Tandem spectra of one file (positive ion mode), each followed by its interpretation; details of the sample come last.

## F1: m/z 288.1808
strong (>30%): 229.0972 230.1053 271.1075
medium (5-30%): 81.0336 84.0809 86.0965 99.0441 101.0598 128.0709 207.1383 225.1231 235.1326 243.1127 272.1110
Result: The ion is C14H26NO5+. A better scan would help confirm this. Much of the strong signal is not assigned to this ion. Observed at 2.7 min.

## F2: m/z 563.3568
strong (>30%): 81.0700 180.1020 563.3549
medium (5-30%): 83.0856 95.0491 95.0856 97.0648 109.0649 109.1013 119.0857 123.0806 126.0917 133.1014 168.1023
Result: By mass alone: 133.1014 C10H13+, 126.0917 C7H12NO+, 123.0806 C8H11O+, 119.0857 C9H11+, 109.1013 C8H13+, 109.0649 C7H9O+, 97.0648 C6H9O+, 95.0856 C7H11+, 95.0491 C6H7O+, 83.0856 C6H11+, 81.0700 C6H9+. Formula: undetermined. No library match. Observed at 4.1 min.

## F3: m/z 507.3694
strong (>30%): 85.0649 [C5H9O+] 109.1014 [C8H13+] 180.1021
medium (5-30%): 67.0545 [C5H7+] 81.0701 [C6H9+] 93.0700 [C7H9+] 95.0856 [C7H11+] 107.0857 [C8H11+] 119.0858 [C9H11+] 121.1014 [C9H13+] 125.0963 [C8H13O+] 133.1014 [C10H13+] 145.1013 [C11H13+] 147.1172 [C11H15+]
Result: Likely formula C30H50O6 ([M+H]+, ion C30H51O6+). Estimated probability 0.74. Observed at 3.7 min.

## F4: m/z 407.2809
strong (>30%): 81.0700 [C6H9+] 95.0855 [C7H11+] 107.0856 [C8H11+] 157.1012 [C12H13+] 159.1169 [C12H15+] 353.2475 [C24H33O2+ (loss of 3 H2O)] 371.2583 [C24H35O3+ (loss of 2 H2O)]
medium (5-30%): 93.0699 [C7H9+] 105.0700 [C8H9+] 121.1014 [C9H13+] 133.1015 [C10H13+] 145.1016 [C11H13+] 354.2515 389.2698 [C24H37O4+ (loss of H2O)]
Result: Likely formula C24H38O5 ([M+H]+, ion C24H39O5+). Likely class: Steroids and steroid derivatives. Estimated probability 0.83. Observed at 3.9 min.
Possible structures for C24H38O5 [M+H]+ (probability): CC(CCC(=O)O)C1CCC2C3C(=O)C(O)C4CC(O)CCC4(C)C3CCC12C, p=0.05; 3alpha,12beta-Dihydroxy-11-oxo-5beta-cholan-24-oic Acid, CC(CCC(=O)O)C1CCC2C3CCC4CC(O)CCC4(C)C3C(=O)C(O)C12C, p=0.04; CC(CCC(=O)O)C1CCC2C3C(=O)CC4CC(O)CCC4(C)C3C(O)CC12C, p=0.03; CC12CCC(O)CC1C(=O)CC1C2CCC2(C)C(C(CO)CCC(=O)O)CCC12 (in silico), p=0.03; none of these, p=0.85

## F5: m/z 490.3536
strong (>30%): 135.0807 [C9H11O+] 180.1021 [C10H14NO2+] 273.2213 [C19H29O+] 412.3210 [C27H42NO2+ (loss of C2H6O3)]
medium (5-30%): 81.0701 [C6H9+] 93.0699 [C7H9+] 95.0856 [C7H11+] 123.0806 [C8H11O+] 126.0915 [C7H12NO+] 147.0810 [C10H11O+] 149.0964 [C10H13O+] 161.1327 [C12H17+] 168.1019 [C9H14NO2+] 443.3155 [C28H43O4+ (loss of CH5NO)]
Result: Ion formula probably C29H48NO5+. A better scan would help confirm this. Estimated probability 0.73. Observed at 3.6 min.

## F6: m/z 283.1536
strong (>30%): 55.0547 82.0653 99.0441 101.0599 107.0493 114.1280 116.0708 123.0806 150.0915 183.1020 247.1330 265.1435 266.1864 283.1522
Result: Neutral losses: H2O to 265.1435, 2 H2O to 247.1330. By mass alone: 150.0915 C9H12NO+, 123.0806 C8H11O+, 116.0708 C5H10NO2+, 114.1280 C7H16N+, 107.0493 C7H7O+, 101.0599 C5H9O2+, 99.0441 C5H7O2+, 82.0653 C5H8N+, 55.0547 C4H7+. Formula: undetermined. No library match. Observed at 2.8 min.

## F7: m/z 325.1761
strong (>30%): 247.1440 [C14H19N2O2+ (loss of C2H6O3)] 265.1546 [C14H21N2O3+ (loss of C2H4O2)]
medium (5-30%): 59.0496 [C3H7O+] 99.0441 [C5H7O2+] 101.0598 [C5H9O2+] 107.0856 [C8H11+] 108.0808 [C7H10N+] 109.0650 [C7H9O+] 168.1021 [C9H14NO2+] 169.1056 180.1020 [C10H14NO2+] 181.1056 248.1472 325.1763 [precursor]
Result: Ion formula probably C16H25N2O5+. Another ion of the same compound would help confirm this. Estimated probability 0.85. Observed at 3.2 min.

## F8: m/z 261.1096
strong (>30%): 261.1099 [precursor]
medium (5-30%): 99.0441 [C5H7O2+]
weak (<5%): 70.0655 71.0495 [C4H7O+] 95.0856 [C7H11+] 97.0649 [C6H9O+] 101.0598 [C5H9O2+] 107.0856 [C8H11+] 119.0857 [C9H11+] 121.1012 [C9H13+] 133.1015 [C10H13+] 136.0759 167.1431 169.0860 [C9H13O3+ (loss of C4H5NaO)]
Result: Ion formula probably C13H18NaO4+. Estimated probability 0.57. Observed at 4.0 min.

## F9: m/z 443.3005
strong (>30%): 67.0546 [C5H7+] 69.0702 [C5H9+] 81.0700 [C6H9+] 83.0856 [C6H11+] 85.0649 [C5H9O+] 93.0699 [C7H9+] 95.0855 [C7H11+] 99.0805 [C6H11O+] 107.0856 [C8H11+] 109.1013 [C8H13+] 119.0857 [C9H11+] 121.1014 [C9H13+] 133.1014 [C10H13+]
medium (5-30%): 147.1171 [C11H15+]
Result: Ion formula probably C24H43O7+. Estimated probability 0.56. Observed at 4.1 min.

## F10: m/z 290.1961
strong (>30%): 100.0757 133.0651 [C9H9O+] 166.0864 169.0860 237.1486 [C14H21O3+ (loss of 2 H2O + NH3)] 255.1591 [C14H23O4+ (loss of H2O + NH3)] 272.1281
medium (5-30%): 101.0598 [C5H9O2+] 172.0755 175.0758 209.1539 [C13H21O2+ (loss of CH7NO3)] 219.1380 [C14H19O2+ (loss of H9NO3)] 273.1326 273.1848
Result: Ion formula probably C14H28NO5+. A better scan would help confirm this. Estimated probability 0.80. Observed at 3.3 min.

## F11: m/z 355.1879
strong (>30%): 127.0505 [C5H7N2O2+] 180.0658 [C9H10NO3+] 198.0766 [C9H12NO4+]
medium (5-30%): 70.0654 [C4H8N+] 81.0449 [C4H5N2+] 100.0758 [C5H10NO+] 124.0760 [C7H10NO+] 126.0916 [C7H12NO+] 138.0553 [C7H8NO2+] 181.0691 199.0803 212.0920 [C10H14NO4+] 309.1809 [C16H25N2O4+ (loss of CH2O2)] 355.1867 [precursor]
Result: Ion formula probably C17H27N2O6+. A better scan would help confirm this. Estimated probability 0.55. Observed at 2.8 min.

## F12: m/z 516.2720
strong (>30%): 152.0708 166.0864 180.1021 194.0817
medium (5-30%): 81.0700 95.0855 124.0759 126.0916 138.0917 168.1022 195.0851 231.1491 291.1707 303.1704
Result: By mass alone: 152.0708 C8H10NO2+, 138.0917 C8H12NO+, 126.0916 C7H12NO+, 124.0759 C7H10NO+, 95.0855 C7H11+, 81.0700 C6H9+. Formula: undetermined. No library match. Observed at 3.6 min.

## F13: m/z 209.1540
strong (>30%): 71.0494 [C4H7O+] 99.0441 [C5H7O2+] 109.1013 [C8H13+] 123.0806 [C8H11O+ (loss of C5H10O)] 133.1014 [C10H13+ (loss of C3H8O2)] 150.0915 151.1118 [C10H15O+ (loss of C3H6O)] 209.1539 [precursor]
medium (5-30%): 93.0699 [C7H9+] 99.0805 [C6H11O+] 107.0856 [C8H11+] 121.1013 [C9H13+ (loss of C4H8O2)] 131.0858 [C10H11+ (loss of C3H10O2)] 191.1433 [C13H19O+ (loss of H2O)]
Result: Likely formula C13H20O2 ([M+H]+, ion C13H21O2+). Estimated probability 0.77. Observed at 2.8 min.
Possible structures for C13H20O2 [M+H]+ (probability): CC(=O)C=CC12OC1(C)CCCC2(C)C, p=0.22; 3,5,5-trimethyl-4-(3-oxobutyl)cyclohex-2-en-1-one, CC(=O)CCC1C(C)=CC(=O)CC1(C)C, p=0.09; none of these, p=0.69

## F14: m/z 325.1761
strong (>30%): 164.0706 [C9H10NO2+] 182.0815 [C9H12NO3+]
medium (5-30%): 136.0760 [C8H10NO+] 165.0740 183.0849
weak (<5%): 83.0856 126.0916 [C7H12NO+]
Result: Ion formula probably C16H25N2O5+. Another ion of the same compound would help confirm this. Estimated probability 0.76. Observed at 2.9 min.

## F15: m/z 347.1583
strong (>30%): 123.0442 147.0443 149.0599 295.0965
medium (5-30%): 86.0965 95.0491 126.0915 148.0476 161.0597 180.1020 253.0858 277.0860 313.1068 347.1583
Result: By mass alone: 126.0915 C7H12NO+, 123.0442 C7H7O2+, 95.0491 C6H7O+, 86.0965 C5H12N+. Formula: undetermined. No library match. Observed at 3.0 min.

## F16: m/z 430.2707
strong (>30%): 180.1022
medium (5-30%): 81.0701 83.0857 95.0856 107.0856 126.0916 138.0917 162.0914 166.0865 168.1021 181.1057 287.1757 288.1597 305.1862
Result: By mass alone: 138.0917 C8H12NO+, 126.0916 C7H12NO+, 107.0856 C8H11+, 95.0856 C7H11+, 83.0857 C6H11+, 81.0701 C6H9+. Tentative formulas, best first: C24H36N3O4+ (score 0.34, explains 96%). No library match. Observed at 3.9 min.

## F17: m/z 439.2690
strong (>30%): 81.0700 [C6H9+] 83.0857 [C6H11+] 85.0649 [C5H9O+] 93.0699 [C7H9+] 95.0855 [C7H11+] 99.0805 [C6H11O+] 107.0856 [C8H11+] 109.1013 [C8H13+] 119.0859 [C9H11+] 123.0807 [C8H11O+] 133.1015 [C10H13+] 145.1014 [C11H13+] 159.1166 [C12H15+] 255.1491
Result: Ion formula probably C24H39O7+. Another ion of the same compound would help confirm this. Estimated probability 0.64. Observed at 3.8 min.

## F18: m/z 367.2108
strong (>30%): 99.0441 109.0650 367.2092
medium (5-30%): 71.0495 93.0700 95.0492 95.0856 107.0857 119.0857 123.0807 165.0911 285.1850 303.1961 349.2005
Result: Neutral losses: H2O to 349.2005, CH2O2 + H2O to 303.1961. Tentative formulas, best first: C20H31O6+ (score 0.89, explains 96%). Assuming C20H31O6+: peaks explained: 349.2005 C20H29O5+, 303.1961 C19H27O3+, 285.1850 C19H25O2+, 165.0911 C10H13O2+, 123.0807 C8H11O+, 119.0857 C9H11+, 109.0650 C7H9O+, 107.0857 C8H11+, 99.0441 C5H7O2+, 95.0856 C7H11+, 95.0492 C6H7O+, 93.0700 C7H9+, 71.0495 C4H7O+. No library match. Observed at 3.5 min.

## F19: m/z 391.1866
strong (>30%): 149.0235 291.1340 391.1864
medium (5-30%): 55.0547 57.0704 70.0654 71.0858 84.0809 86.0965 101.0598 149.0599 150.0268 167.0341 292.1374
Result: Tentative formulas, best first: C20H27N2O6+ (score 0.64, explains 95%). Assuming C20H27N2O6+: fragments: 291.1340 C15H19N2O4+, 167.0341 C8H7O4+, 149.0599 C9H9O2+, 149.0235 C8H5O3+, 101.0598 C5H9O2+, 86.0965 C5H12N+, 84.0809 C5H10N+, 71.0858 C5H11+, 70.0654 C4H8N+, 57.0704 C4H9+, 55.0547 C4H7+. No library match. Observed at 2.8 min.

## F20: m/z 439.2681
strong (>30%): 81.0700 [C6H9+] 85.0649 [C5H9O+] 93.0699 [C7H9+] 95.0855 [C7H11+] 105.0700 [C8H9+] 107.0856 [C8H11+] 119.0858 [C9H11+] 121.1014 [C9H13+] 131.0858 [C10H11+] 133.1015 [C10H13+] 145.1013 [C11H13+] 149.0962 [C10H13O+] 159.1168 [C12H15+] 439.2671 [precursor]
Result: Ion formula probably C24H39O7+. Another ion of the same compound would help confirm this. Estimated probability 0.78. Observed at 4.0 min.

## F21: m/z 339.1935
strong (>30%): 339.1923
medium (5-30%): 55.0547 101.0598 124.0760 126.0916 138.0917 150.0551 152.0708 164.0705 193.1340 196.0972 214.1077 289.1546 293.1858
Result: By mass alone: 152.0708 C8H10NO2+, 138.0917 C8H12NO+, 126.0916 C7H12NO+, 124.0760 C7H10NO+, 101.0598 C5H9O2+, 55.0547 C4H7+. Formula: undetermined. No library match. Observed at 2.8 min.

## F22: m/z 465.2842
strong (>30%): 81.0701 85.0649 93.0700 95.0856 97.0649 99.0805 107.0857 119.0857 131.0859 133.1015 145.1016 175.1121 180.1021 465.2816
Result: By mass alone: 145.1016 C11H13+, 133.1015 C10H13+, 131.0859 C10H11+, 119.0857 C9H11+, 107.0857 C8H11+, 99.0805 C6H11O+, 97.0649 C6H9O+, 95.0856 C7H11+, 93.0700 C7H9+, 85.0649 C5H9O+, 81.0701 C6H9+. Formula: undetermined. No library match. Observed at 3.9 min.

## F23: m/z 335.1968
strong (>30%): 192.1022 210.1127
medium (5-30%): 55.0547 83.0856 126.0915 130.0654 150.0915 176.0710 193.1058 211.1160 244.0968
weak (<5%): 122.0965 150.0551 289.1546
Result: Ion formula probably C19H23N6+. A better scan would help confirm this. Much of the strong signal is not assigned to this ion. Observed at 3.2 min.

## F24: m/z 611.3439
strong (>30%): 124.0759 [C7H10NO+] 345.1808 [C19H25N2O4+] 470.2649 [C26H36N3O5+]
medium (5-30%): 55.0547 [C4H7+] 83.0856 [C6H11+] 126.0916 [C7H12NO+] 142.0865 [C7H12NO2+] 166.0864 [C9H12NO2+] 180.1021 [C10H14NO2+] 346.1842 471.2682 486.2596 [C26H36N3O6+] 611.3441 [precursor]
weak (<5%): 178.0864 [C10H12NO2+]
Result: Likely formula C33H46N4O7 ([M+H]+, ion C33H47N4O7+). Likely class: Tetrapyrroles and derivatives. Estimated probability 0.86. Observed at 3.1 min.
Possible structures for C33H46N4O7 [M+H]+ (probability): CCC1C(C=C2NC(Cc3[nH]c(CC4NC(=O)C(C(C)O)=C4C)c(C)c3CCC(=O)O)=C(CCC(=O)O)C2C)NC(=O)C1C, p=0.09; CCC1C(CC2=NC(Cc3[nH]c(CC4NC(=O)C(CCO)=C4C)c(C)c3CCC(=O)O)C(CCC(=O)O)=C2C)NC(=O)C1C (in silico), p=0.07; CCC1=C(C)C(Cc2[nH]c(Cc3[nH]c(CC4NC(=O)C(C)C4CCO)c(C)c3CCC(=O)O)c(CCC(=O)O)c2C)NC1=O (in silico), p=0.04; none of these, p=0.80

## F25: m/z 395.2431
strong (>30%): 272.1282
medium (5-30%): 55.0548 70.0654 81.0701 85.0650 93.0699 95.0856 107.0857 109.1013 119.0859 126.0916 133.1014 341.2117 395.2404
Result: Neutral losses: 3 H2O to 341.2117. By mass alone: 133.1014 C10H13+, 126.0916 C7H12NO+, 119.0859 C9H11+, 109.1013 C8H13+, 107.0857 C8H11+, 95.0856 C7H11+, 93.0699 C7H9+, 85.0650 C5H9O+, 81.0701 C6H9+, 70.0654 C4H8N+, 55.0548 C4H7+. Tentative formulas, best first: C23H31N4O2+ (score 0.30, explains 100%). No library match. Observed at 3.8 min.

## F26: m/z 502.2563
strong (>30%): 138.0916 [C8H12NO+] 180.1021 [C10H14NO2+] 210.1127 [C11H16NO3+] 273.1234 [C15H17N2O3+] 333.1447 [C17H21N2O5+] 345.1446 [C18H21N2O5+]
medium (5-30%): 81.0701 [C6H9+] 95.0855 [C7H11+] 166.0863 [C9H12NO2+] 168.1022 [C9H14NO2+] 331.1290 [C17H19N2O5+] 346.1481 347.1605 [C18H23N2O5+] 470.2289 [C25H32N3O6+ (loss of CH4O)]
Result: Likely formula C26H35N3O7 ([M+H]+, ion C26H36N3O7+). A better scan would help confirm this. Estimated probability 0.75. Observed at 3.6 min.

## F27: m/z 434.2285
strong (>30%): 434.2285 [precursor]
medium (5-30%): 55.0547 [C4H7+] 70.0654 [C4H8N+] 84.0809 [C5H10N+] 86.0965 [C5H12N+] 101.0597 [C5H9O2+] 180.1021 [C10H14NO2+] 216.1132 [C12H14N3O+] 316.1658 [C17H22N3O3+] 334.1758 [C17H24N3O4+]
weak (<5%): 116.0707 [C5H10NO2+] 126.0914 [C7H12NO+] 277.1182 [C14H17N2O4+] 333.1451 [C17H21N2O5+]
Result: Ion formula probably C22H32N3O6+. Another ion of the same compound would help confirm this. Estimated probability 0.63. Observed at 2.8 min.

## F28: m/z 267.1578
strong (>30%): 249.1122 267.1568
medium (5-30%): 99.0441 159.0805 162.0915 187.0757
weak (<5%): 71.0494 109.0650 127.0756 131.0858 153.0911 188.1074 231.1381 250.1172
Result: By mass alone: 131.0858 C10H11+, 127.0756 C7H11O2+, 109.0650 C7H9O+, 99.0441 C5H7O2+, 71.0494 C4H7O+. Formula: undetermined. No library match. Observed at 2.8 min.

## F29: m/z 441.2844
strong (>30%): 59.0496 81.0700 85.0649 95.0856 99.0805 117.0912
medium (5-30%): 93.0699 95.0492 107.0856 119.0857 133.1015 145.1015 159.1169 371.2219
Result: By mass alone: 159.1169 C12H15+, 145.1015 C11H13+, 133.1015 C10H13+, 119.0857 C9H11+, 117.0912 C6H13O2+, 107.0856 C8H11+, 99.0805 C6H11O+, 95.0856 C7H11+, 95.0492 C6H7O+, 93.0699 C7H9+, 85.0649 C5H9O+, 81.0700 C6H9+, 59.0496 C3H7O+. Formula: undetermined. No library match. Observed at 3.7 min.
